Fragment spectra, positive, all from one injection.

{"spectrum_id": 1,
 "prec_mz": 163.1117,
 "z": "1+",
 "msms": [[67.0548,1720,"C5H7+ (loss of C6H8O)"],[79.0547,1942,"C6H7+ (loss of C5H8O)"],[80.9455,3191],[81.0704,1552,"C6H9+ (loss of C5H6O)"],[91.0546,3425,"C7H7+ (loss of C4H8O)"],[93.0703,3103,"C7H9+ (loss of C4H6O)"],[95.0496,1451,"C6H7O+ (loss of C5H8)"],[95.0859,1854,"C7H11+ (loss of C4H4O)"],[103.0545,1404,"C8H7+ (loss of C3H8O)"],[105.0701,2491,"C8H9+ (loss of C3H6O)"],[107.0494,2654,"C7H7O+ (loss of C4H8)"],[107.0859,2335,"C8H11+ (loss of C3H4O)"],[116.9663,2976],[119.0494,2627,"C8H7O+ (loss of C3H8)"],[119.0857,4937,"C9H11+ (loss of C2H4O)"],[121.0649,3948,"C8H9O+ (loss of C3H6)"],[121.1011,1576],[123.0806,3091],[131.0491,2260],[135.0804,2128],[137.0961,2111,"C9H13O+ (loss of C2H2)"],[139.9821,8130],[141.9694,2600],[142.9782,2310],[147.0440,10000],[147.0803,2603],[156.9574,2007],[163.1116,7290,"precursor"]]}
-> Likely formula C11H14O ([M+H]+, ion C11H15O+). Estimated probability 0.76. Elutes at 401 s.

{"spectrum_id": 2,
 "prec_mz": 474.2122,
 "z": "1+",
 "msms": [[57.0706,690,"C4H9+"],[74.0970,7627],[81.0703,638,"C6H9+"],[93.0704,1043,"C7H9+"],[95.0499,473,"C6H7O+"],[95.0861,853,"C7H11+"],[97.0650,526,"C6H9O+"],[107.0494,1683,"C7H7O+"],[107.0859,797,"C8H11+"],[109.0654,562,"C7H9O+"],[109.1016,609,"C8H13+"],[111.0808,486,"C7H11O+"],[119.0493,648,"C8H7O+"],[119.0854,536,"C9H11+"],[120.0557,989],[121.0285,790,"C7H5O2+"],[121.1012,591],[133.1013,654],[135.0803,493],[137.0596,2671,"C8H9O2+"],[145.0651,531,"C10H9O+"],[147.0440,10000,"C9H7O2+"],[148.0475,930],[149.0962,809],[151.0387,1462,"C8H7O3+"],[175.0754,608,"C11H11O2+"],[179.0704,1044,"C10H11O3+"],[184.1332,477,"C10H18NO2+"]]}
-> Tentative composition C25H32NO8+. Estimated probability 0.53. Elutes at 401 s.

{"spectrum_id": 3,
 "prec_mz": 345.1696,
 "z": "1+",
 "msms": [[56.0502,1155],[69.0705,1139,"C5H9+"],[74.0970,4121],[81.0704,1379,"C6H9+"],[93.0703,1170,"C7H9+"],[95.0860,1469,"C7H11+"],[107.0859,1813,"C8H11+"],[119.0859,1190,"C9H11+"],[120.0445,1708],[121.1012,1423],[137.0597,1215,"C8H9O2+"],[149.0961,9004],[166.1225,1785],[184.1332,10000],[185.1357,1509],[201.0910,1809,"C13H13O2+ (loss of C7H12O3)"],[203.1066,1224,"C13H15O2+ (loss of C7H10O3)"],[211.1117,1204,"C15H15O+ (loss of C5H10O4)"],[239.1427,1775,"C17H19O+ (loss of C3H6O4)"],[253.1583,1884,"C18H21O+ (loss of C2H4O4)"],[257.1533,1965,"C17H21O2+ (loss of C3H4O3)"],[281.1533,2683,"C19H21O2+ (loss of CH2O2 + H2O)"],[283.1686,2170],[299.1638,2935],[301.1794,2397],[327.1584,1409],[329.1742,1792],[345.1674,3057,"precursor"]]}
-> Likely formula C20H24O5 ([M+H]+, ion C20H25O5+). Estimated probability 0.83. Elutes at 396 s.

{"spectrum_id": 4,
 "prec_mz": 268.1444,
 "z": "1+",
 "msms": [[67.0549,769,"C5H7+"],[79.0548,1104,"C6H7+ (loss of C10H11N3O)"],[81.0704,1032,"C6H9+ (loss of C10H9N3O)"],[93.0704,1570,"C7H9+ (loss of C9H9N3O)"],[95.0860,1732,"C7H11+ (loss of C9H7N3O)"],[105.0701,779,"C8H9+ (loss of C8H9N3O)"],[107.0494,1398,"C7H7O+ (loss of C9H11N3)"],[107.0860,1021,"C8H11+ (loss of C8H7N3O)"],[109.1014,2542,"C8H13+ (loss of C8H5N3O)"],[119.0858,876,"C9H11+ (loss of C7H7N3O)"],[120.0558,7031,"C6H6N3+ (loss of C10H12O)"],[121.0656,1935,"C8H9O+ (loss of C8H9N3)"],[131.0858,791],[133.1012,3079],[135.0804,740],[137.0961,906,"C9H13O+ (loss of C7H5N3)"],[145.1013,798],[147.0804,5972],[148.0838,690],[149.0962,1438],[161.0961,1732,"C11H13O+ (loss of C5H5N3)"],[163.1117,10000,"C11H15O+ (loss of C5H3N3)"],[164.1152,1088],[173.0960,1000,"C12H13O+ (loss of C4H5N3)"],[187.1116,1310,"C13H15O+ (loss of C3H3N3)"],[199.1116,773,"C14H15O+ (loss of C2H3N3)"],[213.1271,731,"C15H17O+ (loss of CHN3)"],[227.1430,665]]}
-> Likely formula C16H17N3O ([M+H]+, ion C16H18N3O+). A better scan would help confirm this. Estimated probability 0.77. Elutes at 399 s.

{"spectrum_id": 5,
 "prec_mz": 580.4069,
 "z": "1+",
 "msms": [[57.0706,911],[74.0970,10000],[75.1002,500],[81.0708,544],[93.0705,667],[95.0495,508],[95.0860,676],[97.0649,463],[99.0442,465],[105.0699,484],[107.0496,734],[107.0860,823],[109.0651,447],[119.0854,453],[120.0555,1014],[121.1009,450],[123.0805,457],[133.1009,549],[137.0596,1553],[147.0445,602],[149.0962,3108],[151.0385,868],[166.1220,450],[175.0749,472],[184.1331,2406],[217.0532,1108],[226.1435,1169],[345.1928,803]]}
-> Fragments with one fitting formula: 120.0555 C6H6N3+, 107.0860 C8H11+, 107.0496 C7H7O+, 95.0860 C7H11+, 95.0495 C6H7O+, 93.0705 C7H9+, 74.0970 C4H12N+. Ranked ion formulas (unconfirmed): C30H54N5O6+ (81% of fragment height). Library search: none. Elutes at 393 s.

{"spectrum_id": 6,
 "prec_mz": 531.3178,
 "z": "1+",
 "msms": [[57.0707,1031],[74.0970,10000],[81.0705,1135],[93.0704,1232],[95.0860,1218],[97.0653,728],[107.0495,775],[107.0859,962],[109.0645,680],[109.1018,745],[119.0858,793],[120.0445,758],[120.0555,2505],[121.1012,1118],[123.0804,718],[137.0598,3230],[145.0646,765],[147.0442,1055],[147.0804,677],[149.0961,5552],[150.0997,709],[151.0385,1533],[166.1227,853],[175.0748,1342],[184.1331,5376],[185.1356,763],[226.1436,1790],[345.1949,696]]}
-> Fragments with one fitting formula: 166.1227 C10H16NO+, 120.0555 C6H6N3+, 119.0858 C9H11+, 109.1018 C8H13+, 107.0859 C8H11+, 107.0495 C7H7O+, 97.0653 C6H9O+, 95.0860 C7H11+, 93.0704 C7H9+, 81.0705 C6H9+, 74.0970 C4H12N+. Ranked ion formulas (unconfirmed): C28H43N4O6+ (85% of fragment height). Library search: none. Elutes at 395 s.

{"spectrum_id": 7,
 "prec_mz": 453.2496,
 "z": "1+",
 "msms": [[57.0706,991,"C4H9+"],[74.0970,10000,"C4H12N+"],[75.1003,348],[79.0548,314],[81.0705,475,"C6H9+"],[91.0547,333],[93.0704,499,"C7H9+"],[95.0497,352],[95.0858,579,"C7H11+"],[97.0653,346],[107.0860,496,"C8H11+"],[109.0652,301],[109.1014,340],[119.0856,384],[121.1016,441],[123.0807,312],[133.1011,303],[137.0596,1511,"C8H9O2+"],[149.0961,1997],[151.0391,583,"C8H7O3+"],[165.0553,587,"C9H9O3+"],[166.1226,312],[184.1332,2001,"C10H18NO2+"],[187.0757,308],[226.1435,416,"C12H20NO3+"],[285.0765,339]]}
-> Tentative composition C25H33N4O4+. Estimated probability 0.64. Elutes at 394 s.

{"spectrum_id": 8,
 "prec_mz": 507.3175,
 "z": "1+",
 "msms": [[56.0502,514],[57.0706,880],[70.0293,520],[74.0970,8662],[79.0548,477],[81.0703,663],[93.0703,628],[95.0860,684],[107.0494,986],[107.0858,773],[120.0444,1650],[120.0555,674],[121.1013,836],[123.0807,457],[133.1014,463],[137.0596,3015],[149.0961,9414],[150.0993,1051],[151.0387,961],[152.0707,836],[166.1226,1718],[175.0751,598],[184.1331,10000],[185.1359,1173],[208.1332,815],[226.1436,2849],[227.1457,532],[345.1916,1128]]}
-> Fragments with one fitting formula: 166.1226 C10H16NO+, 152.0707 C8H10NO2+, 120.0555 C6H6N3+, 107.0858 C8H11+, 107.0494 C7H7O+, 95.0860 C7H11+, 93.0703 C7H9+, 81.0703 C6H9+, 74.0970 C4H12N+, 70.0293 C3H4NO+. No formula scored well. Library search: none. Elutes at 391 s.

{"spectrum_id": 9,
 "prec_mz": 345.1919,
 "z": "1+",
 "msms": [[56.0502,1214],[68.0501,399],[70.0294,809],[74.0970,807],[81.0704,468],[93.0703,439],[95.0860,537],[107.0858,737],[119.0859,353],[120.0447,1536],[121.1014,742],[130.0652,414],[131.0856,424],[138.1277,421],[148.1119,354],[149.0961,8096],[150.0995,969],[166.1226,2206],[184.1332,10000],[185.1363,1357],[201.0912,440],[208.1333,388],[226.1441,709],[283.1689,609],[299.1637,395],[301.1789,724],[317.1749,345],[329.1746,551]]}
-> Ranked ion formulas (unconfirmed): C18H25N4O3+ (85% of fragment height). The first would be C18H24N4O3 as [M+H]+. If C18H25N4O3+: fragment formulas: 226.1441 C12H20NO3+, 201.0912 C13H13O2+, 184.1332 C10H18NO2+, 166.1226 C10H16NO+, 138.1277 C9H16N+, 130.0652 C9H8N+, 120.0447 C7H6NO+, 107.0858 C8H11+, 95.0860 C7H11+, 93.0703 C7H9+, 81.0704 C6H9+, 74.0970 C4H12N+, 70.0294 C3H4NO+, 56.0502 C3H6N+. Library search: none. Elutes at 392 s.

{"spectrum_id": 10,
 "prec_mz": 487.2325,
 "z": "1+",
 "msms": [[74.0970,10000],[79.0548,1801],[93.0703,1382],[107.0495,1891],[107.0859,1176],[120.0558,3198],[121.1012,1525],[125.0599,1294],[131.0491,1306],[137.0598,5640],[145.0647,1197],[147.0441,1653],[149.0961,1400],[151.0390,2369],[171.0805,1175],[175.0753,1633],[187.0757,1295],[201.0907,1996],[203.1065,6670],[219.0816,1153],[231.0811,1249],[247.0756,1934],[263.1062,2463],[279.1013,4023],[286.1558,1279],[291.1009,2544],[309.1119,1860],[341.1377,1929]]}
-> Fragments with one fitting formula: 145.0647 C10H9O+, 131.0491 C9H7O+, 125.0599 C7H9O2+, 120.0558 C6H6N3+, 107.0859 C8H11+, 107.0495 C7H7O+, 93.0703 C7H9+, 79.0548 C6H7+, 74.0970 C4H12N+. No formula scored well. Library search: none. Elutes at 396 s.

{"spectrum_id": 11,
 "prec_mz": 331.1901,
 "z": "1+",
 "msms": [[81.0704,1793,"C6H9+"],[93.0703,2003,"C7H9+"],[95.0859,2228,"C7H11+"],[107.0858,3367,"C8H11+"],[109.1014,2749,"C8H13+"],[119.0856,1698,"C9H11+"],[121.1013,2034],[133.1011,1721],[135.0805,2462],[145.1012,1635],[147.0804,3191],[149.0962,3115],[161.0961,2705,"C11H13O+ (loss of C9H14O3)"],[163.0753,3005,"C10H11O2+ (loss of C10H16O2)"],[171.0805,1740,"C12H11O+ (loss of C8H16O3)"],[175.1117,2329,"C12H15O+ (loss of C8H12O3)"],[183.1169,1812,"C14H15+ (loss of C6H12O4)"],[203.1065,1737,"C13H15O2+ (loss of C7H12O2)"],[227.1429,2979,"C16H19O+ (loss of C4H8O3)"],[239.1789,2427],[257.1895,2925],[267.1737,4470],[269.1892,3606],[285.1843,6172],[287.1995,1897],[303.1950,3494],[315.1951,3774],[331.1900,10000,"precursor"]]}
-> Ion formula C20H27O4+; adduct and structure open. Estimated probability 1.00. Elutes at 390 s.

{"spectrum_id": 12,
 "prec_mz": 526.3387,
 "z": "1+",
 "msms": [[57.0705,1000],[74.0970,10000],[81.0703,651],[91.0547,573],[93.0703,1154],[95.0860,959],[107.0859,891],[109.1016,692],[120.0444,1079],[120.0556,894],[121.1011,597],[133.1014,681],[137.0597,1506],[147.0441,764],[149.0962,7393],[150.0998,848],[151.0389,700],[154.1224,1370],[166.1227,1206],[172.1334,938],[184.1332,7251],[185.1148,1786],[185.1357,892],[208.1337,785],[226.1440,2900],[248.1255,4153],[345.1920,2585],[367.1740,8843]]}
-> Fragments with one fitting formula: 172.1334 C9H18NO2+, 166.1227 C10H16NO+, 151.0389 C8H7O3+, 120.0556 C6H6N3+, 109.1016 C8H13+, 107.0859 C8H11+, 95.0860 C7H11+, 93.0703 C7H9+, 91.0547 C7H7+, 81.0703 C6H9+, 74.0970 C4H12N+, 57.0705 C4H9+. No formula scored well. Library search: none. Elutes at 393 s.

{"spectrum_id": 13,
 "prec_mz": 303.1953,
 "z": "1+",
 "msms": [[69.0704,1565,"C5H9+"],[73.0654,4150,"C4H9O+"],[81.0704,2367,"C6H9+"],[93.0703,2145,"C7H9+"],[95.0859,2307,"C7H11+"],[105.0703,1697,"C8H9+ (loss of C11H18O3)"],[107.0858,2734,"C8H11+ (loss of C11H16O3)"],[119.0857,2109,"C9H11+ (loss of C10H16O3)"],[120.0558,10000],[121.1013,2947],[131.0856,1539],[133.1013,1744],[137.0576,4783],[145.1011,1774],[147.0805,1573],[149.0961,1908],[157.1009,1597,"C12H13+ (loss of C7H14O3)"],[159.1169,1580],[175.1119,2075,"C12H15O+ (loss of C7H12O2)"],[177.0546,7363,"C10H9O3+ (loss of C9H18)"],[189.0547,1487,"C11H9O3+ (loss of C8H18)"],[203.0706,2769,"C12H11O3+ (loss of C7H16)"],[243.1371,2063],[245.1173,5645,"C15H17O3+ (loss of C4H10)"],[257.1889,2133],[259.1323,1559],[286.1548,2350],[303.1943,3499,"precursor"]]}
-> Ion formula C19H27O3+; adduct and structure open. Estimated probability 1.00. Elutes at 391 s.

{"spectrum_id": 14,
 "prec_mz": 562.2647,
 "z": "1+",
 "msms": [[57.0706,905,"C4H9+"],[74.0970,10000],[81.0702,557,"C6H9+"],[85.0653,598,"C5H9O+"],[93.0704,963,"C7H9+"],[95.0495,718,"C6H7O+"],[95.0860,910,"C7H11+"],[107.0492,579,"C7H7O+"],[107.0857,755,"C8H11+"],[109.0650,731,"C7H9O+"],[119.0855,666,"C9H11+"],[120.0557,1322],[121.1014,639],[133.1009,559],[137.0597,9111,"C8H9O2+"],[138.0633,884],[147.0441,1425,"C9H7O2+"],[149.0962,1333],[151.0389,1050,"C8H7O3+"],[167.1066,600,"C10H15O2+"],[175.0753,4236,"C11H11O2+"],[176.0792,695],[184.1339,663,"C10H18NO2+"],[187.0750,1268,"C12H11O2+"],[189.0909,1351,"C12H13O2+"],[215.0701,601,"C13H11O3+"],[233.0808,5864,"C13H13O4+"],[234.0843,669]]}
-> Tentative composition C29H40NO10+. Estimated probability 0.57. Elutes at 393 s.

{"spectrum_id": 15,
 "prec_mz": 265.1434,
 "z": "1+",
 "msms": [[67.0549,5142,"C5H7+ (loss of C10H14O4)"],[71.0497,4990,"C4H7O+ (loss of C11H14O3)"],[81.0704,10000,"C6H9+ (loss of C9H12O4)"],[85.0654,4915,"C5H9O+ (loss of C10H12O3)"],[93.0702,8750,"C7H9+ (loss of C8H12O4)"],[95.0493,4810,"C6H7O+ (loss of C9H14O3)"],[95.0859,9858,"C7H11+ (loss of C8H10O4)"],[97.0651,4812,"C6H9O+ (loss of C9H12O3)"],[105.0700,7280,"C8H9+ (loss of C7H12O4)"],[107.0856,8877,"C8H11+ (loss of C7H10O4)"],[109.0651,5420,"C7H9O+ (loss of C8H12O3)"],[119.0856,7476,"C9H11+ (loss of C6H10O4)"],[121.1013,7964],[133.1012,5610],[135.0804,4629],[145.1013,7251],[157.1010,4778,"C12H13+ (loss of C3H8O4)"],[159.1166,6802],[161.0959,5034,"C11H13O+ (loss of C4H8O3)"],[175.1120,4895,"C12H15O+ (loss of C3H6O3)"],[183.1170,4849,"C14H15+ (loss of CH6O4)"],[195.1173,5288],[201.1274,5854,"C14H17O+ (loss of CH2O2 + H2O)"],[203.1423,6880],[211.1116,5464,"C15H15O+ (loss of 3 H2O)"],[219.1379,6768,"C14H19O2+ (loss of CH2O2)"],[225.1276,9248],[226.1064,4768]]}
-> Likely formula C15H20O4 ([M+H]+, ion C15H21O4+). Estimated probability 0.83. Elutes at 395 s.

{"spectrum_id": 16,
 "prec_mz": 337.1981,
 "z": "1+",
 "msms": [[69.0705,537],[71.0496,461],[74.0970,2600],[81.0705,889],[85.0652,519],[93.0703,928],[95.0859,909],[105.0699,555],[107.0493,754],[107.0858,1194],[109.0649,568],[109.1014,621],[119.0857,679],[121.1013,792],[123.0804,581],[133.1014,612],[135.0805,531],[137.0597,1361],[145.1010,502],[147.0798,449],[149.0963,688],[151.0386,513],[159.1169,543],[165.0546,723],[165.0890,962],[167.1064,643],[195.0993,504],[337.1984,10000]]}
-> Fragments with one fitting formula: 119.0857 C9H11+, 109.1014 C8H13+, 109.0649 C7H9O+, 107.0858 C8H11+, 107.0493 C7H7O+, 105.0699 C8H9+, 95.0859 C7H11+, 93.0703 C7H9+, 85.0652 C5H9O+, 81.0705 C6H9+, 74.0970 C4H12N+, 71.0496 C4H7O+, 69.0705 C5H9+. No formula scored well. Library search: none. Elutes at 391 s.

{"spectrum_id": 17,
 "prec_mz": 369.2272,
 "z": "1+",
 "msms": [[57.0706,1141,"C4H9+"],[71.0500,904,"C4H7O+"],[74.0970,10000],[81.0705,1499,"C6H9+"],[93.0703,1326,"C7H9+"],[95.0860,1239,"C7H11+"],[105.0702,911,"C8H9+"],[107.0494,988,"C7H7O+"],[107.0860,1655,"C8H11+"],[109.1012,1038,"C8H13+"],[119.0856,936,"C9H11+"],[121.1015,1086],[123.0808,834],[133.1012,1163],[137.0595,1945,"C8H9O2+"],[145.0648,884,"C10H9O+"],[145.1014,959],[147.1167,1083,"C11H15+"],[149.0961,1035],[151.0389,1996,"C8H7O3+"],[157.1011,1182,"C12H13+"],[159.1165,872],[175.0759,961,"C11H11O2+ (loss of C9H22O4)"],[185.1143,1186],[199.1483,1079,"C15H19+ (loss of C5H14O6)"],[207.1384,1384,"C13H19O2+ (loss of C7H14O4)"],[287.2000,3296],[288.2034,856]]}
-> Tentative composition C20H33O6+. Estimated probability 0.54. Elutes at 400 s.

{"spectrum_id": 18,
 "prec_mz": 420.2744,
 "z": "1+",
 "msms": [[57.0706,1077,"C4H9+"],[74.0970,10000,"C4H12N+"],[75.1002,456],[81.0705,536,"C6H9+"],[93.0702,487,"C7H9+"],[95.0860,440,"C7H11+"],[99.0808,313],[105.0702,306],[107.0860,499,"C8H11+"],[119.0854,343],[120.0558,563],[121.1012,419],[133.1013,376],[135.0805,357],[137.0598,1221,"C8H9O2+"],[149.0960,397],[151.0758,427,"C9H11O2+"],[163.0751,659,"C10H11O2+"],[175.0752,330]]}
-> Tentative composition C24H38NO5+. Estimated probability 0.80. Elutes at 398 s.

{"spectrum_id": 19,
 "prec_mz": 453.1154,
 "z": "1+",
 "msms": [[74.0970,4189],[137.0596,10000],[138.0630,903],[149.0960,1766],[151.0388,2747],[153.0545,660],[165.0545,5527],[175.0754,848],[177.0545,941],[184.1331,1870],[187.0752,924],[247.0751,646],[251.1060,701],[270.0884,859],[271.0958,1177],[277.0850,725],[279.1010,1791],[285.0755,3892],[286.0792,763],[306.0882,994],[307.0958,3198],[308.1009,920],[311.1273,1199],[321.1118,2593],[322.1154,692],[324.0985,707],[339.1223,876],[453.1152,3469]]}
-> Fragments with one fitting formula: 153.0545 C8H9O3+, 151.0388 C8H7O3+, 74.0970 C4H12N+. No formula scored well. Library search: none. Elutes at 392 s.

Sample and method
Source given for the study: environmental samples
Acquired on: Q Exactive HF
Preparation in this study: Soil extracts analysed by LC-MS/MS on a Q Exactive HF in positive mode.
Setting: forest
Method: positive mode LC-MS/MS, Q Exactive HF
Material: forest soil
Study: Tuebingen Forest Soil Meta-Metabolome
Keywords: Soil, Meta-Metabolome
Repository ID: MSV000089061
